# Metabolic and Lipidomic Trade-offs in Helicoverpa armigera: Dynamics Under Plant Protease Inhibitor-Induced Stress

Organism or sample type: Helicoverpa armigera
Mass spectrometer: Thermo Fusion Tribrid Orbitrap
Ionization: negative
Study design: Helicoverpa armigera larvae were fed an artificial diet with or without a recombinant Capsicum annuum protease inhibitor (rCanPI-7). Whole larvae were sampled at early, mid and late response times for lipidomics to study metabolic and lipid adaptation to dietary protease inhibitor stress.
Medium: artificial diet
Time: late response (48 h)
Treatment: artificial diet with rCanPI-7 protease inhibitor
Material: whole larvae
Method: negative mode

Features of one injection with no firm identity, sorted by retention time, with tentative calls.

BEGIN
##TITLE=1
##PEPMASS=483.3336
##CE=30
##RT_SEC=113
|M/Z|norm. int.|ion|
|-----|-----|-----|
|110.110|3||
|112.006|2||
|114.984|3||
|126.905|12||
|129.127|2||
|171.103|13|C9H15O3-|
|242.088|3||
|249.145|3||
|293.211|3|C18H29O3-|
|302.816|3||
|364.335|3||
|465.322|16|C27H45O6- loss of H2O|
|483.333|100|precursor|
END
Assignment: Likely formula C27H48O7 ([M-H]-, ion C27H47O7-). Estimated probability 0.90.

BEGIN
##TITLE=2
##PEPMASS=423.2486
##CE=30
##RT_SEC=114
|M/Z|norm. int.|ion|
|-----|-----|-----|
|127.051|32|C5H7N2O2-|
|145.062|29|C5H9N2O3-|
|293.260|19|C18H33N2O-|
|337.250|11||
|355.260|100||
END
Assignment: Likely Gln-C14:0, CCCCCCCCCCCCCC(=O)NC(CCC(N)=O)C(=O)O or a close isomer (C19H36N2O4, [M-H+HCOONa]-). Likely class: Carboxylic acids and derivatives. Another ion of the same compound would help confirm this. Estimated probability 0.77.

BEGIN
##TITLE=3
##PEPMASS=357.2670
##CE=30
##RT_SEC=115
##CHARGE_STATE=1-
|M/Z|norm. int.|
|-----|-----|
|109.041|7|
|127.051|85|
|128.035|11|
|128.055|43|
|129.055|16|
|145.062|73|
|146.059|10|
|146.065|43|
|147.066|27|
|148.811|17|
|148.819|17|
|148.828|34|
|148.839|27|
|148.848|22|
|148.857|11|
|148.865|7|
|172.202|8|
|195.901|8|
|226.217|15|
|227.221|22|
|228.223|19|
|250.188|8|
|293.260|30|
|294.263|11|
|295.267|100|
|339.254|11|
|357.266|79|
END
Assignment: Tentative composition C19H35N2O4-. The selected precursor is its M+2 isotope peak.

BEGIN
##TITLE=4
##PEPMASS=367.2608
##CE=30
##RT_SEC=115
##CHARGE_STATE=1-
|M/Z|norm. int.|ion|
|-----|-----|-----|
|101.072|7|C4H9N2O-|
|109.041|10|C5H5N2O-|
|127.051|94|C5H7N2O2-|
|128.035|13|C5H6NO3-|
|145.062|100|C5H9N2O3-|
|238.218|4|C15H28NO-|
|305.260|49|C19H33N2O- loss of CH2O3|
|323.270|8|C19H35N2O2- loss of CO2|
|349.250|9|C20H33N2O3- loss of H2O|
|367.260|47|precursor|
END
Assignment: Tentatively the lipid FA 15:1 amide of glutamine (C20H36N2O4, [M-H]-). Estimated probability 0.62.

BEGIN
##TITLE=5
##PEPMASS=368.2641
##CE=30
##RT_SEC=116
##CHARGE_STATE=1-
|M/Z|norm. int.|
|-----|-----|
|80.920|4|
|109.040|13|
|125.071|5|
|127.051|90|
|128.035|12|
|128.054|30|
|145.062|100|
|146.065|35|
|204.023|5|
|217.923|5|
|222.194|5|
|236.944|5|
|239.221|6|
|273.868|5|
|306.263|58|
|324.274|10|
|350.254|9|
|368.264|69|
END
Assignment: Tentatively the lipid FA 15:1 amide of glutamine (C20H36N2O4, [M-H]-). The selected precursor is its M+1 isotope peak. Estimated probability 0.57.

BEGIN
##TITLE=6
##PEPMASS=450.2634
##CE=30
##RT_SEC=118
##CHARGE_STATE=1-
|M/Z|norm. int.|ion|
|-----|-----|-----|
|253.217|100|C16H29O2-|
END
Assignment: Tentatively the lipid LPE 16:1 (C21H42NO7P, [M-H]-). Estimated probability 0.64.

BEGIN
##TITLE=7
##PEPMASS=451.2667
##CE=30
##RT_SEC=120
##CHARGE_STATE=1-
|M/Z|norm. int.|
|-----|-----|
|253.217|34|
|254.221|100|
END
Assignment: The ion is C21H41NO7P-. The selected precursor is its M+1 isotope peak.

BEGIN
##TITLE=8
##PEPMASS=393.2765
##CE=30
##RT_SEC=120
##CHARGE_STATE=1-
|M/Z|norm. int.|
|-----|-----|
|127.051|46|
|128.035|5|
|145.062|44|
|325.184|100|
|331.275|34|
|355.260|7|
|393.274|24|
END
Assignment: No confident formula. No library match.

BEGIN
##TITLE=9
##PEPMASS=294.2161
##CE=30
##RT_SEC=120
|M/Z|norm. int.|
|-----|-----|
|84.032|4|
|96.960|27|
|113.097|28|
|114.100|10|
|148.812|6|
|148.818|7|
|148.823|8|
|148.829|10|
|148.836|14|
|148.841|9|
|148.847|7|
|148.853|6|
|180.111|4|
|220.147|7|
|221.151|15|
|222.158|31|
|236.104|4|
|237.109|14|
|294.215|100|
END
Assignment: The ion is C18H29O3-. The selected precursor is its M+1 isotope peak.

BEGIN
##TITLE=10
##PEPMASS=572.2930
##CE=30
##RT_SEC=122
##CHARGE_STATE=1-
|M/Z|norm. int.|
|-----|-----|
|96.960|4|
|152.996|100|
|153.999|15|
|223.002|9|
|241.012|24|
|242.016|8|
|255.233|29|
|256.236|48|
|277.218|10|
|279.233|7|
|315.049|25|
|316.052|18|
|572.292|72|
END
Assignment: The ion is C25H48O12P-. Likely class: Glycerophospholipids. The selected precursor is its M+1 isotope peak. Estimated probability 0.98.

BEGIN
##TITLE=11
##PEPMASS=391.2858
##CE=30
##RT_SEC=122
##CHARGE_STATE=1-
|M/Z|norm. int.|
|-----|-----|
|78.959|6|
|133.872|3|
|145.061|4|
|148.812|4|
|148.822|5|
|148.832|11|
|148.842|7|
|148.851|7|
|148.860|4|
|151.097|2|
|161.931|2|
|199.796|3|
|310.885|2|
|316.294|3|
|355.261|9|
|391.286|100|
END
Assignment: Tentative composition C24H39O4-. A better scan would help confirm this.

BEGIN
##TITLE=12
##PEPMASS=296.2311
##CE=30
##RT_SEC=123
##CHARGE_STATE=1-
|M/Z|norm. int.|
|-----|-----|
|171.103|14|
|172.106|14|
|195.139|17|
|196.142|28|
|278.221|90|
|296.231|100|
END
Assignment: Tentative composition C18H31O3-. The selected precursor is its M+1 isotope peak.

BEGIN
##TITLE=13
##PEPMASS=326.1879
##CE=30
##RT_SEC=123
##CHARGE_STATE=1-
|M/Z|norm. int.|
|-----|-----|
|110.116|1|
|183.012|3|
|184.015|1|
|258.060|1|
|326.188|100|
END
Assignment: Likely formula C18H30O3S ([M-H]-, ion C18H29O3S-). Likely class: Benzene and substituted derivatives. The selected precursor is its M+1 isotope peak. Estimated probability 0.93.

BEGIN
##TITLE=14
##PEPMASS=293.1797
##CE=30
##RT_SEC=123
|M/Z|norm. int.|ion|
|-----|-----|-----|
|96.960|53|HO4S-|
|113.097|83|C7H13O-|
|125.097|6|C8H13O-|
|139.113|9|C9H15O-|
|149.097|5|C10H13O-|
|167.108|15||
|177.128|4|C12H17O-|
|179.107|9|C11H15O2-|
|185.118|15|C10H17O3-|
|195.139|16|C12H19O2- loss of C2H10O2S|
|197.118|4|C11H17O3- loss of C3H12OS|
|220.147|28||
|221.155|71|C14H21O2- loss of H8O2S|
|236.105|49||
|249.222|13||
|275.202|5||
|293.180|100|precursor|
END
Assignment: [M-H]- of C14H30O4S; a weak lead is Myristyl sulfate, CCCCCCCCCCCCCCOS(=O)(=O)O or something close to it. Likely class: Organic sulfuric acids and derivatives. Estimated probability 0.58. The spectrum may be mixed.
Candidates for C14H30O4S [M-H]-, with the chance of each: Myristyl sulfate, CCCCCCCCCCCCCCOS(=O)(=O)O 0.58; sodium-tetradecyl-sulfate, CCCCC(CC)CCC(CC(C)C)OS(=O)(=O)O 0.06; other 0.36

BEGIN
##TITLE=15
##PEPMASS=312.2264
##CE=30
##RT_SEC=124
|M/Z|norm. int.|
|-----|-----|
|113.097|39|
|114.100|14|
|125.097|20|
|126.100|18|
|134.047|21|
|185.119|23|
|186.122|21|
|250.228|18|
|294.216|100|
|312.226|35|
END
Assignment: The ion is C18H31O4-. The selected precursor is its M+1 isotope peak.

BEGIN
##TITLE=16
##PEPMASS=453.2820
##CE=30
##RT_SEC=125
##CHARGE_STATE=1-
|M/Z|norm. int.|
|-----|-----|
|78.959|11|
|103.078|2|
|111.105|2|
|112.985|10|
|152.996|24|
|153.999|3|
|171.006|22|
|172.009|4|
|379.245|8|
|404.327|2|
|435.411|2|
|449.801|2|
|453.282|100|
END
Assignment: The ion is C21H43NO7P-. Likely class: Glycerophospholipids. The selected precursor is its M+1 isotope peak. Estimated probability 0.98.

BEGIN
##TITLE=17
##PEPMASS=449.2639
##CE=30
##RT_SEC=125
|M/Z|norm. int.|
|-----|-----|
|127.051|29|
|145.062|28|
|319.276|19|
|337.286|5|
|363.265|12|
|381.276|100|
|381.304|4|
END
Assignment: Precursor loses C3H2O3 to 363.265. No confident formula. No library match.

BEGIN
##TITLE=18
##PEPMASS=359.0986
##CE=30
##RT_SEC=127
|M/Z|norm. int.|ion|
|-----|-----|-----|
|92.900|13||
|126.086|12||
|138.945|11||
|150.166|11||
|151.040|100|C8H7O3-|
|153.995|14||
|192.109|14||
|308.141|13||
END
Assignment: Likely formula C14H18O8 ([M+HCOO]-, ion C15H19O10-). A better scan would help confirm this. Estimated probability 0.73.

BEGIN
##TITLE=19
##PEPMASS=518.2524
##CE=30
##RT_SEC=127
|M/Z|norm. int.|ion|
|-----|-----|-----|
|152.996|47|C3H6O5P-|
|253.217|49|C16H29O2-|
|279.233|100|C18H31O2-|
|382.279|22||
|431.221|7|C21H36O7P- loss of C3H5NO2|
END
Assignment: Probably LPS 18:3, C24H42NO9P, as [M-H]-. A better scan would help confirm this. Estimated probability 0.79. The spectrum may be mixed.
